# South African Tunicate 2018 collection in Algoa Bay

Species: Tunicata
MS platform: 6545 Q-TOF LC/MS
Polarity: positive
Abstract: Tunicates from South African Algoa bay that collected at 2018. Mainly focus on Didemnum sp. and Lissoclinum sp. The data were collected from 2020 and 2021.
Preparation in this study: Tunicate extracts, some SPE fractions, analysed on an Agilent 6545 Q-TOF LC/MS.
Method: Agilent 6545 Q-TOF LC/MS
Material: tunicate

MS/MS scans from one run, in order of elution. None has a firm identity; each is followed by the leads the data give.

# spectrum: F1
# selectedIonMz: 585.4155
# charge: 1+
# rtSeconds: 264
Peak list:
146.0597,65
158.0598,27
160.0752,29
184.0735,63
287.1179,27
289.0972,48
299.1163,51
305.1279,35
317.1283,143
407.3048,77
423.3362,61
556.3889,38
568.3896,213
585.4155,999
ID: Mass differences fit NH3 to 568.3896. Formula candidates: C37H53N4O2+, score 0.56. Under C37H53N4O2+: main product ions: 568.3896 C37H50N3O2+, 556.3889 C36H50N3O2+, 423.3362 C28H43N2O+, 407.3048 C27H39N2O+, 317.1283 C20H17N2O2+, 305.1279 C19H17N2O2+, 299.1163 C20H15N2O+, 289.0972 C18H13N2O2+, 287.1179 C19H15N2O+, 160.0752 C10H10NO+, 158.0598 C10H8NO+, 146.0597 C9H8NO+. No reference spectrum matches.

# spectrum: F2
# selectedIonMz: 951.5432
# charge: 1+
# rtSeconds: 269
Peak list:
82.8918,53
95.0855,63 <C7H11+>
97.1008,69 <C7H13+>
99.9501,60
167.8946,48
184.0727,123 <C5H15NO4P+>
311.2581,999 <C19H35O3+>
329.7419,51
359.2579,325
482.2653,95
500.2763,101 <C25H43NO7P+>
545.5863,64
644.1321,62
780.6132,63
ID: Best ion formula, uncertain: C46H85N2O14P2+. Another ion of the same compound would help confirm this.

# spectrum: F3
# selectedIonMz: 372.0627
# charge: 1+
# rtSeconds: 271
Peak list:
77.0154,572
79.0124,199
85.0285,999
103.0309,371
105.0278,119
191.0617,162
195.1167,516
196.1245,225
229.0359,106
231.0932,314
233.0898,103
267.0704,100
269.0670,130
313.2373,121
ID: Low-mass fragments fit 85.0285 C4H5O2+. Formula: undetermined. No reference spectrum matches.

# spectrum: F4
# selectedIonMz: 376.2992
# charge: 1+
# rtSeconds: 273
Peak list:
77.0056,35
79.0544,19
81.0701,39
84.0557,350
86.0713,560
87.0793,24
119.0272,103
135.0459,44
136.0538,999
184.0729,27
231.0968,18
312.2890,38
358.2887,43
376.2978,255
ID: Low-mass fragments fit 86.0713 C3H8N3+. Formula candidates: C19H42N3O2S+, score 0.12. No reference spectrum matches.

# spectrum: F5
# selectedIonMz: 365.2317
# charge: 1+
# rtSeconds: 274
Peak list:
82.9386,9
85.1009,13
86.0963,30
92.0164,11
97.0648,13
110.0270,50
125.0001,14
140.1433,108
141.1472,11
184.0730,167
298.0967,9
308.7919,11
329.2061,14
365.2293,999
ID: Low-mass fragments fit 140.1433 C9H18N+, 97.0648 C6H9O+, 86.0963 C5H12N+, 85.1009 C6H13+. Formula: undetermined. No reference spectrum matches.

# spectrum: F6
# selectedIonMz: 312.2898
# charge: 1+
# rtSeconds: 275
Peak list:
79.0545,80 <C6H7+>
81.0700,181 <C6H9+>
83.0855,135 <C6H11+>
86.0601,652 <C4H8NO+>
93.0699,102 <C7H9+>
95.0856,203 <C7H11+>
97.1012,114 <C7H13+>
105.0698,91 <C8H9+>
109.1011,119 <C8H13+>
133.1012,80 <C10H13+>
147.1167,87 <C11H15+>
264.2682,157 <C18H34N+ loss of CH4O2>
276.2689,98 <C19H34N+ loss of 2 H2O>
294.2788,999 <C19H36NO+ loss of H2O>
ID: Tentatively the lipid SPB 19:2;O2 (C19H37NO2, [M+H]+).

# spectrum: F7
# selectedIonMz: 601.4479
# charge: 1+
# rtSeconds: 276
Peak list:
146.0601,174 <C9H8NO+>
160.0757,171 <C10H10NO+>
173.0709,154 <C10H9N2O+>
184.0731,109
287.1178,194 <C19H15N2O+>
299.1172,100 <C20H15N2O+>
305.1282,469 <C19H17N2O2+>
317.1282,201 <C20H17N2O2+>
396.3280,135
555.3934,512 <C37H51N2O2+ loss of CH6N2>
567.3945,116
572.4208,455 <C37H54N3O2+ loss of CH3N>
584.4200,999 <C38H54N3O2+ loss of NH3>
601.4457,715 <precursor>
ID: Best ion formula, uncertain: C38H57N4O2+.

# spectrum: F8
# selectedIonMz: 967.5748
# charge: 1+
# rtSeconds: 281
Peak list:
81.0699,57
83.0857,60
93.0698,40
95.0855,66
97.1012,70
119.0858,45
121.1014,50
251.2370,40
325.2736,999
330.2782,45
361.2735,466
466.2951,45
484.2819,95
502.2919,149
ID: Low-mass fragments fit 121.1014 C9H13+, 97.1012 C7H13+, 95.0855 C7H11+, 83.0857 C6H11+, 81.0699 C6H9+. Formula: undetermined. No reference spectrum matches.

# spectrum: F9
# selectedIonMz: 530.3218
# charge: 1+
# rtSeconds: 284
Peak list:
81.0699,79 <C6H9+>
83.0855,82 <C6H11+>
86.0965,294 <C5H12N+>
95.0854,81 <C7H11+>
97.1012,125 <C7H13+>
104.1067,94 <C5H14NO+>
146.9817,999 <C2H5NaO4P+>
245.0631,152
325.2731,314 <C20H37O3+>
347.2556,61 <C20H36NaO3+>
471.2480,852 <C22H41NaO7P+ loss of C3H9N>
486.2933,58 <C23H46NNaO6P+ loss of C2H4O>
487.2421,63
530.3222,494 <precursor>
ID: Probably LPC 17:1, C25H50NO7P, as [M+Na]+.

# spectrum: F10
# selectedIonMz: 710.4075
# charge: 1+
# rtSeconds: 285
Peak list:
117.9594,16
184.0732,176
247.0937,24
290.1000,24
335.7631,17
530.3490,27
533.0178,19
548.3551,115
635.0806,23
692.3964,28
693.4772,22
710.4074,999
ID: Mass differences fit H2O to 692.3964, C6H10O5 to 548.3551. Formula: undetermined. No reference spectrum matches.

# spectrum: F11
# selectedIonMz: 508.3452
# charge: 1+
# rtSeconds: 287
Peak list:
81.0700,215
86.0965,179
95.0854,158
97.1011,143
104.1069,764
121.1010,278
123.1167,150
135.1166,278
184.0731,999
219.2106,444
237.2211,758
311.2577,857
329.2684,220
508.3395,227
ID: Formula candidates: C29H50NO4S+, score 0.65. If right, neutral C29H49NO4S, [M+H]+. Under C29H50NO4S+: assigned ions: 329.2684 C19H37O4+, 311.2577 C19H35O3+, 237.2211 C16H29O+, 219.2106 C16H27+, 135.1166 C10H15+, 123.1167 C9H15+, 121.1010 C9H13+, 104.1069 C5H14NO+, 97.1011 C7H13+, 95.0854 C7H11+, 86.0965 C5H12N+, 81.0700 C6H9+. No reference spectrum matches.

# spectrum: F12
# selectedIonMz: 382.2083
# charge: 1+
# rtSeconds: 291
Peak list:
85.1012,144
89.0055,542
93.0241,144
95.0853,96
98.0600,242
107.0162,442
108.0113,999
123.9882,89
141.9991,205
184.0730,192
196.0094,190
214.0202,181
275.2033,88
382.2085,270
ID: Low-mass fragments fit 98.0600 C5H8NO+, 95.0853 C7H11+, 85.1012 C6H13+. Formula candidates: C17H36NO4S2+, score 0.16. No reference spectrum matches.

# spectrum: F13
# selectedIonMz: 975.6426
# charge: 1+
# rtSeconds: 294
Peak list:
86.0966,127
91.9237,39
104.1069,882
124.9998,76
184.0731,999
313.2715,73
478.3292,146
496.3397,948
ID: Low-mass fragments fit 104.1069 C5H14NO+, 86.0966 C5H12N+. Formula: undetermined. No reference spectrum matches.

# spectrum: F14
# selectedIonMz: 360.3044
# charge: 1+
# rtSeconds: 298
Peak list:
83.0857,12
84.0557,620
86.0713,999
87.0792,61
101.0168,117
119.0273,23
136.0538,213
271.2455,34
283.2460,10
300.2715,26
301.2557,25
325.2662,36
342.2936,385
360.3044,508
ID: Mass differences fit H2O to 342.2936. Formula candidates: C19H42N3OS+, score 0.69. If right, neutral C19H41N3OS, [M+H]+. Under C19H42N3OS+: main product ions: 342.2936 C19H40N3S+, 136.0538 C3H10N3OS+, 101.0168 C3H5N2S+, 86.0713 C3H8N3+, 84.0557 C3H6N3+. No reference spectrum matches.

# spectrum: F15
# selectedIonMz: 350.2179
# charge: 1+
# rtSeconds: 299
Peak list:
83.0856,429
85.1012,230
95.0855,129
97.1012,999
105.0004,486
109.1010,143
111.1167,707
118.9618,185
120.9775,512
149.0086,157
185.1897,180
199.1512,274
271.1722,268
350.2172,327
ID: Low-mass fragments fit 111.1167 C8H15+, 109.1010 C8H13+, 97.1012 C7H13+, 95.0855 C7H11+, 85.1012 C6H13+, 83.0856 C6H11+. Formula candidates: C17H36NO2S2+, score 0.43. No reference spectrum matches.
